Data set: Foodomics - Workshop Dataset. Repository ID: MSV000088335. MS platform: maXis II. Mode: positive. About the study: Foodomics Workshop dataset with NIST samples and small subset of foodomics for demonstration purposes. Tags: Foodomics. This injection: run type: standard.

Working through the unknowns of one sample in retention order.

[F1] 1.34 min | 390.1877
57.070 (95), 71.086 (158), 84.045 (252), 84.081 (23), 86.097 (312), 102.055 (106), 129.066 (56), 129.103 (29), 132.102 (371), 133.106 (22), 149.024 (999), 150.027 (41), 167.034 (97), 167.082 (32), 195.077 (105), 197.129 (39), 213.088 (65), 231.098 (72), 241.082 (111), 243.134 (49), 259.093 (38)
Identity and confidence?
Tentatively Glu-Glu-Ile, CCC(C)C(NC(=O)C(CCC(=O)O)NC(=O)C(N)CCC(=O)O)C(=O)O or a related isomer (C16H27N3O8, [M+H]+).
Candidates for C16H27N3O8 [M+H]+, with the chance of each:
- Glu-Glu-Leu, CC(C)CC(NC(=O)C(CCC(=O)O)NC(=O)C(N)CCC(=O)O)C(=O)O: 30%
- Glu-Glu-Ile, CCC(C)C(NC(=O)C(CCC(=O)O)NC(=O)C(N)CCC(=O)O)C(=O)O: 13%
- other: 57%
Assigned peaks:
- 57.070: C4H9+
- 71.086: C5H11+
- 84.045: C4H6NO+
- 86.097: C5H12N+
- 102.055: C4H8NO2+
- 129.066: C5H9N2O2+
- 132.102: C6H14NO2+
- 149.024: C8H5O3+
- 167.034: C8H7O4+
- 195.077: C9H11N2O3+
- 213.088: C9H13N2O4+
- 231.098: C9H15N2O5+
- 241.082: C10H13N2O5+
- 243.134: C11H19N2O4+

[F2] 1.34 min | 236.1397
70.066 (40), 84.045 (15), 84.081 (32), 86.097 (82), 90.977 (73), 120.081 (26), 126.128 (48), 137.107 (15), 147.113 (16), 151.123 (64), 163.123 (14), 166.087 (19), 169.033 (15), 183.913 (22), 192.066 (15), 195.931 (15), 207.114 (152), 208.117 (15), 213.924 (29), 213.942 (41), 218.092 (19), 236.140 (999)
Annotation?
By mass alone: 166.087 C9H12NO2+, 163.123 C10H15N2+, 151.123 C9H15N2+, 137.107 C8H13N2+, 126.128 C8H16N+, 120.081 C8H10N+, 86.097 C5H12N+, 84.081 C5H10N+, 84.045 C4H6NO+, 70.066 C4H8N+. Often a marker: 120.081 (phenylalanine immonium), 86.097 (leucine or isoleucine immonium), 84.081 (lysine or pipecolate immonium); isomers are possible.

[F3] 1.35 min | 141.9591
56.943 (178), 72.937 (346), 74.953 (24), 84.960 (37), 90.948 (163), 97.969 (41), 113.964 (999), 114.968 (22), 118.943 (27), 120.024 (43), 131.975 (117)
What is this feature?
Reads as inorganic or metal-containing ion.

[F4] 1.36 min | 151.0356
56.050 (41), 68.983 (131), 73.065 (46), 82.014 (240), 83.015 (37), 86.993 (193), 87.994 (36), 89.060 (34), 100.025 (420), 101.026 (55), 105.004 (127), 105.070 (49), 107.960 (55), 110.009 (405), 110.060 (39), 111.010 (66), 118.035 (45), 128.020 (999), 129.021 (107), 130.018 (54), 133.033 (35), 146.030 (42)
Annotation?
Likely magnesium adduct ion: MgC5H7N2O2+.

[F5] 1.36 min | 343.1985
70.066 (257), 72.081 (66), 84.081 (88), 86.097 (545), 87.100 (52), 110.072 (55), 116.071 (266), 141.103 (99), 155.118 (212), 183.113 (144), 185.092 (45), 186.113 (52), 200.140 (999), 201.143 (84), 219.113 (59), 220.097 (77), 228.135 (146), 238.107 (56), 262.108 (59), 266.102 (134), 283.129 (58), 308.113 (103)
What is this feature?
Tentatively Asn-Leu-Pro, CC(C)CC(NC(=O)C(N)CC(N)=O)C(=O)N1CCCC1C(=O)O or a related isomer (C15H26N4O5, [M+H]+).
Candidates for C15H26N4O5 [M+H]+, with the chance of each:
- Asn-Ile-Pro, CCC(C)C(NC(=O)C(N)CC(N)=O)C(=O)N1CCCC1C(=O)O: 27%
- Asn-Leu-Pro, CC(C)CC(NC(=O)C(N)CC(N)=O)C(=O)N1CCCC1C(=O)O: 9%
- other: 64%
Assigned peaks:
- 70.066: C4H8N+
- 72.081: C4H10N+
- 84.081: C5H10N+
- 86.097: C5H12N+
- 110.072: C5H8N3+
- 116.071: C5H10NO2+
- 141.103: C7H13N2O+
- 155.118: C8H15N2O+
- 183.113: C9H15N2O2+
- 185.092: C8H13N2O3+
- 186.113: C9H16NO3+
- 200.140: C9H18N3O2+
- 219.113: C12H15N2O2+
- 220.097: C12H14NO3+
- 228.135: C10H18N3O3+
- 238.107: C12H16NO4+
- 283.129: C13H19N2O5+ (loss of C2H8N2)

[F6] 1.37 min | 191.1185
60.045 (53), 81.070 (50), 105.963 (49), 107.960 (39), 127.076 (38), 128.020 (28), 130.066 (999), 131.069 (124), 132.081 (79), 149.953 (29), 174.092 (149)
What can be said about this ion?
[M+H]+ of C11H14N2O, probably Tryptophanol, NC(CO)Cc1c[nH]c2ccccc12.
Candidates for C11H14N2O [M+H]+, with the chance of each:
- Tryptophanol, NC(CO)Cc1c[nH]c2ccccc12: 72%
- other: 28%
Assigned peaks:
- 60.045: C2H6NO+
- 81.070: C6H9+
- 130.066: C9H8N+ indolylmethyl (quinolinium)
- 132.081: C9H10N+ from *Cc1c[nH]c2ccccc12
- 174.092: C11H12NO+ (loss of NH3)

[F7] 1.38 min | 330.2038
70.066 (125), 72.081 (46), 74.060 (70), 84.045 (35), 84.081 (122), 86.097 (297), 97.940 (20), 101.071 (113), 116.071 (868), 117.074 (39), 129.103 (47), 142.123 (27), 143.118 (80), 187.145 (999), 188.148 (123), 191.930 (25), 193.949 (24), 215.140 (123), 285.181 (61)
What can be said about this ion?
C15H28N3O5+; most likely C15H27N3O5 as [M+H]+. No structure assigned.
Candidates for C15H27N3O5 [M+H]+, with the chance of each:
- Thr-Ile-Pro, CCC(C)C(NC(=O)C(N)C(C)O)C(=O)N1CCCC1C(=O)O: 17%
- Thr-Leu-Pro, CC(C)CC(NC(=O)C(N)C(C)O)C(=O)N1CCCC1C(=O)O: 9%
- other: 74%
Assigned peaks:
- 70.066: C4H8N+
- 72.081: C4H10N+
- 74.060: C3H8NO+
- 84.081: C5H10N+
- 86.097: C5H12N+
- 101.071: C4H9N2O+
- 116.071: C5H10NO2+
- 129.103: C6H13N2O+
- 143.118: C7H15N2O+
- 187.145: C9H19N2O2+
- 215.140: C10H19N2O3+
- 285.181: C14H25N2O4+ (loss of CH3NO)

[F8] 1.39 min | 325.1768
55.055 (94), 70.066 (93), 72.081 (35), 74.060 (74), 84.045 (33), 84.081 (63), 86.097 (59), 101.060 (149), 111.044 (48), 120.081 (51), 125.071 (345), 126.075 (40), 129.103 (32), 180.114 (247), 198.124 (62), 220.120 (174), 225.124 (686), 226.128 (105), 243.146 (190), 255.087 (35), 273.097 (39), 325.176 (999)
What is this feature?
By mass alone: 125.071 C6H9N2O+, 120.081 C8H10N+, 111.044 C6H7O2+, 101.060 C5H9O2+, 86.097 C5H12N+, 84.081 C5H10N+, 74.060 C3H8NO+, 72.081 C4H10N+, 70.066 C4H8N+, 55.055 C4H7+.

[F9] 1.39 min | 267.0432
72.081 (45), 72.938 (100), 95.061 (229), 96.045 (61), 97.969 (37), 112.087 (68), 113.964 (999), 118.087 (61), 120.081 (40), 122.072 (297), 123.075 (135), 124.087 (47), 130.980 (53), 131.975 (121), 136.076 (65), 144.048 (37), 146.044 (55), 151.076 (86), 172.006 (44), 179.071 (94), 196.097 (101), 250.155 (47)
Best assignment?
Likely iron adduct ion: FeC10H15N2O3+.

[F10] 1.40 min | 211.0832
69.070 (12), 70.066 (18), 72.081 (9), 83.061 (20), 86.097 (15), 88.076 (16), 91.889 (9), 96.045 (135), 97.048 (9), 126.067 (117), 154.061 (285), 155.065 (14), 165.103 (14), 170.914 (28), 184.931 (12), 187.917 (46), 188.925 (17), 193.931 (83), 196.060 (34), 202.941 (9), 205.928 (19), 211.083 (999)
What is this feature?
Tentatively 1,3,7-trimethyluric acid, Cn1c(=O)c2c(nc(O)n2C)n(C)c1=O or a related isomer (C8H10N4O3, [M+H]+).
Candidates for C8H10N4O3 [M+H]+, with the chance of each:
- 1,3,7-trimethyluric acid, Cn1c(=O)c2c(nc(O)n2C)n(C)c1=O: 35%
- 1,7,9-trimethyl-3H-purine-2,6,8-trione, Cn1c(=O)[nH]c2c(c1=O)n(C)c(=O)n2C: 18%
- 1,3,9-trimethyluric acid, Cn1c(=O)c2[nH]c(=O)n(C)c2n(C)c1=O: 12%
- other: 35%
Assigned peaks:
- 69.070: C5H9+
- 70.066: C4H8N+
- 83.061: C4H7N2+
- 96.045: C5H6NO+
- 126.067: C5H8N3O+ (loss of C3H3NO2)
- 154.061: C6H8N3O2+ (loss of C2H3NO)
- 196.060: C7H8N4O3+•
- 211.083: C8H11N4O3+ (precursor)

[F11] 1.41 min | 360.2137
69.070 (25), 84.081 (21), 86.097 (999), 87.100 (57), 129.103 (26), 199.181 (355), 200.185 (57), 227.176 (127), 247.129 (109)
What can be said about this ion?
C16H30N3O6+; most likely C16H29N3O6 as [M+H]+. No structure assigned.
Candidates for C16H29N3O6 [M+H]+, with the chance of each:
- Ile-Ile-Asp, CCC(C)C(N)C(=O)NC(C(=O)NC(CC(=O)O)C(=O)O)C(C)CC: 11%
- Ile-Leu-Asp, CCC(C)C(N)C(=O)NC(CC(C)C)C(=O)NC(CC(=O)O)C(=O)O: 9%
- Leu-Ile-Asp, CCC(C)C(NC(=O)C(N)CC(C)C)C(=O)NC(CC(=O)O)C(=O)O: 8%
- Leu-Leu-Asp, CC(C)CC(N)C(=O)NC(CC(C)C)C(=O)NC(CC(=O)O)C(=O)O: 6%
- other: 66%
Assigned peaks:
- 86.097: C5H12N+
- 199.181: C11H23N2O+
- 227.176: C12H23N2O2+
- 247.129: C10H19N2O5+

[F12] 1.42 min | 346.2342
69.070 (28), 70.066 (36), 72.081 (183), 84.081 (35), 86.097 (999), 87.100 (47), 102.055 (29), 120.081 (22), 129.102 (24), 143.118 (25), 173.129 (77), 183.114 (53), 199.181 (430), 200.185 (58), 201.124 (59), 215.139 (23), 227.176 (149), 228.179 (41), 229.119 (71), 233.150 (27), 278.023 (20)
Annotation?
Tentatively Leu-Leu-Thr, CC(C)CC(N)C(=O)NC(CC(C)C)C(=O)NC(C(=O)O)C(C)O or a related isomer (C16H31N3O5, [M+H]+).
Assigned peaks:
- 72.081: C4H10N+
- 86.097: C5H12N+
- 173.129: C8H17N2O2+
- 183.114: C9H15N2O2+
- 199.181: C11H23N2O+
- 201.124: C9H17N2O3+
- 227.176: C12H23N2O2+
- 229.119: C10H17N2O4+

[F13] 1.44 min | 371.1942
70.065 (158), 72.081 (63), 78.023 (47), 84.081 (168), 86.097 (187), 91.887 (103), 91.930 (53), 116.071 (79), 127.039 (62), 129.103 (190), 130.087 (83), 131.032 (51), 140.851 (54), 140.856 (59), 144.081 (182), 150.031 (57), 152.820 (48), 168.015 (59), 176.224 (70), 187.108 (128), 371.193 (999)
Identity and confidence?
By mass alone: 144.081 C10H10N+, 130.087 C6H12NO2+, 129.103 C6H13N2O+, 127.039 C6H7O3+, 116.071 C5H10NO2+, 86.097 C5H12N+, 84.081 C5H10N+, 72.081 C4H10N+, 70.065 C4H8N+. Often a marker: 86.097 (leucine or isoleucine immonium), 84.081 (lysine or pipecolate immonium), 70.065 (proline immonium); isomers are possible.

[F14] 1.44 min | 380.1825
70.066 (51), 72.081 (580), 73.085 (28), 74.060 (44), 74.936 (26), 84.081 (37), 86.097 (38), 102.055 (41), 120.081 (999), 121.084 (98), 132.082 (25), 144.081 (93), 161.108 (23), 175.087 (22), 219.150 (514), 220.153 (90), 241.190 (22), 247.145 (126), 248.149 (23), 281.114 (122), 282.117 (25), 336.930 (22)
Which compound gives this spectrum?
Tentatively Val-Phe-Asp, CC(C)C(N)C(=O)NC(Cc1ccccc1)C(=O)NC(CC(=O)O)C(=O)O or a related isomer (C18H25N3O6, [M+H]+).
Candidates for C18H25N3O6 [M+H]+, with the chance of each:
- Val-Phe-Asp, CC(C)C(N)C(=O)NC(Cc1ccccc1)C(=O)NC(CC(=O)O)C(=O)O: 61%
- other: 39%
Assigned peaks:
- 70.066: C4H8N+
- 72.081: C4H10N+
- 74.060: C3H8NO+
- 102.055: C4H8NO2+
- 120.081: C8H10N+
- 144.081: C10H10N+
- 219.150: C13H19N2O+
- 247.145: C14H19N2O2+
- 281.114: C13H17N2O5+ (loss of C5H9NO)

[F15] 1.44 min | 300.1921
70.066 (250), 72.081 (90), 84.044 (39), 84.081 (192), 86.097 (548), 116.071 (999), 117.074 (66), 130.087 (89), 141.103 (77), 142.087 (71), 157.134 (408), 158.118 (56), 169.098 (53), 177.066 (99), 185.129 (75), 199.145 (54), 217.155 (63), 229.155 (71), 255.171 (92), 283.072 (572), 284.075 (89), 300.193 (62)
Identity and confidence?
Tentatively Ala-Ile-Pro, CCC(C)C(NC(=O)C(C)N)C(=O)N1CCCC1C(=O)O or a related isomer (C14H25N3O4, [M+H]+).
Candidates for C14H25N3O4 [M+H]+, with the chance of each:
- Ala-Ile-Pro, CCC(C)C(NC(=O)C(C)N)C(=O)N1CCCC1C(=O)O: 40%
- Ala-Leu-Pro, CC(C)CC(NC(=O)C(C)N)C(=O)N1CCCC1C(=O)O: 4%
- Leu-Ala-Pro, CC(C)CC(N)C(=O)NC(C)C(=O)N1CCCC1C(=O)O: 3%
- other: 53%
Assigned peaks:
- 70.066: C4H8N+
- 72.081: C4H10N+
- 84.081: C5H10N+
- 86.097: C5H12N+
- 116.071: C5H10NO2+
- 130.087: C6H12NO2+
- 141.103: C7H13N2O+
- 142.087: C7H12NO2+
- 157.134: C8H17N2O+
- 158.118: C8H16NO2+
- 169.098: C8H13N2O2+
- 185.129: C9H17N2O2+
- 199.145: C10H19N2O2+
- 217.155: C10H21N2O3+ (loss of C4H5NO)
- 229.155: C11H21N2O3+ (loss of C3H5NO)
- 255.171: C13H23N2O3+ (loss of CH3NO)
- 300.193: C14H26N3O4+ (precursor)

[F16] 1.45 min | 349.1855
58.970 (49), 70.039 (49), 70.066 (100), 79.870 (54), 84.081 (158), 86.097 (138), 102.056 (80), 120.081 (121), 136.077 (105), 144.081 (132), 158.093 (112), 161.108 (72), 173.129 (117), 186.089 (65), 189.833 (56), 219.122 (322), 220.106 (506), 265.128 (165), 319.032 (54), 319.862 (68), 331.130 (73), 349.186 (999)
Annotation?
By mass alone: 173.129 C8H17N2O2+, 161.108 C10H13N2+, 158.093 C6H12N3O2+, 144.081 C10H10N+, 136.077 C8H10NO+, 120.081 C8H10N+, 102.056 C4H8NO2+, 86.097 C5H12N+, 84.081 C5H10N+, 70.066 C4H8N+. Often a marker: 136.077 (tyrosine immonium), 120.081 (phenylalanine immonium), 86.097 (leucine or isoleucine immonium); isomers are possible.

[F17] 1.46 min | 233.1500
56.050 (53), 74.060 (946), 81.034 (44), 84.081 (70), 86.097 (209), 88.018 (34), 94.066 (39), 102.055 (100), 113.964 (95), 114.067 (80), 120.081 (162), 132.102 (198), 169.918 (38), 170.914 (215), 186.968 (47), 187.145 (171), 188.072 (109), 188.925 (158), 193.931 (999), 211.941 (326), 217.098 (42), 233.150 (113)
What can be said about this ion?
C10H21N2O4+; most likely C10H20N2O4 as [M+H]+. No structure assigned.

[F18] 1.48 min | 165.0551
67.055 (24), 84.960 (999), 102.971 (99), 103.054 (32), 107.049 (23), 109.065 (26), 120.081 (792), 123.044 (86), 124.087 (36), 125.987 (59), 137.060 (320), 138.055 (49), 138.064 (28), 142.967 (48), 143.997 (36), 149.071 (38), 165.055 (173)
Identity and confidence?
Mass differences fit CO to 137.060. By mass alone: 137.060 C8H9O2+, 123.044 C7H7O2+.

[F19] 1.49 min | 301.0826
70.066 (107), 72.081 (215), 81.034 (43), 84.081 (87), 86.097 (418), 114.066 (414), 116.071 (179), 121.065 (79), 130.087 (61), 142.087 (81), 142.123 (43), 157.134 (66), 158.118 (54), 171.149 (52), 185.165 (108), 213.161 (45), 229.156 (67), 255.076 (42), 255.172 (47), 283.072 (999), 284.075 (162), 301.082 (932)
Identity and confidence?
[M+H]+ of C15H12N2O5; best candidate, uncertain: CN(C)c1ccc2nc3c(C(=O)O)cc(=O)c(O)c-3oc2c1.

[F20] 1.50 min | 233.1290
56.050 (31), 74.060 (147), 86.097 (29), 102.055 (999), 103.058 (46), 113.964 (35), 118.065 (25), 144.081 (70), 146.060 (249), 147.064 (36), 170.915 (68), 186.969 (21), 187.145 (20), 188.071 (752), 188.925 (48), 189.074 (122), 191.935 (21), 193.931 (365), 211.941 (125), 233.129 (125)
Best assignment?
[M+H]+ of C13H16N2O2, probably 2-(dimethylamino)-3-(1H-indol-3-yl)propanoic acid, CN(C)C(Cc1c[nH]c2ccccc12)C(=O)O.
Candidates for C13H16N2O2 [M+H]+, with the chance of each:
- 2-(dimethylamino)-3-(1H-indol-3-yl)propanoic acid, CN(C)C(Cc1c[nH]c2ccccc12)C(=O)O: 71%
- other: 29%
Assigned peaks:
- 74.060: C3H8NO+
- 102.055: C4H8NO2+ from *C(C(=O)O)N(C)C
- 144.081: C10H10N+ (loss of C3H7NO2)
- 146.060: C9H8NO+ (loss of C4H9NO)
- 188.071: C11H10NO2+ (loss of C2H7N)
- 233.129: C13H17N2O2+ (precursor)

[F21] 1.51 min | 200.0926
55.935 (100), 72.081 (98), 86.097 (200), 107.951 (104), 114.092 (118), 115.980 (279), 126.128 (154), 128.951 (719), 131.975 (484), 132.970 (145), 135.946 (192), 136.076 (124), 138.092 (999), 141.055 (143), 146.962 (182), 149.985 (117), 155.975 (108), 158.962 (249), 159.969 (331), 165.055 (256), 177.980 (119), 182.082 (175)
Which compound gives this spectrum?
Tentative composition C9H14NO4+. This spectrum alone may not be enough to confirm it. Some main peaks are unassigned, so the spectrum may be mixed.

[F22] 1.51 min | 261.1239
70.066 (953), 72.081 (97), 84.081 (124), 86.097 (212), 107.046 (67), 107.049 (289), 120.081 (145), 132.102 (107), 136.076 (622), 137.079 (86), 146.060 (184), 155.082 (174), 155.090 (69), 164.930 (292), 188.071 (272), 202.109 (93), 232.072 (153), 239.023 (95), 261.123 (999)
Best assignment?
Likely cyclo(tyrosyl-prolyl), O=C1NC(Cc2ccc(O)cc2)C(=O)N2CCCC12 or a close isomer (C14H16N2O3, [M+H]+).
Candidates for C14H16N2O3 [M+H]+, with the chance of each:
- cyclo(tyrosyl-prolyl), O=C1NC(Cc2ccc(O)cc2)C(=O)N2CCCC12: 89%
- O=C1NC2CCCN(C2=O)C1Cc1ccc(O)cc1: 4%
- other: 7%
Assigned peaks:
- 70.066: C4H8N+
- 72.081: C4H10N+
- 84.081: C5H10N+
- 86.097: C5H12N+
- 107.046: C2H7N2O3+
- 107.049: C7H7O+
- 120.081: C8H10N+
- 136.076: C8H10NO+
- 146.060: C9H8NO+
- 155.082: C7H11N2O2+
- 188.071: C11H10NO2+ (loss of C3H7NO)
- 261.123: C14H17N2O3+ (precursor)
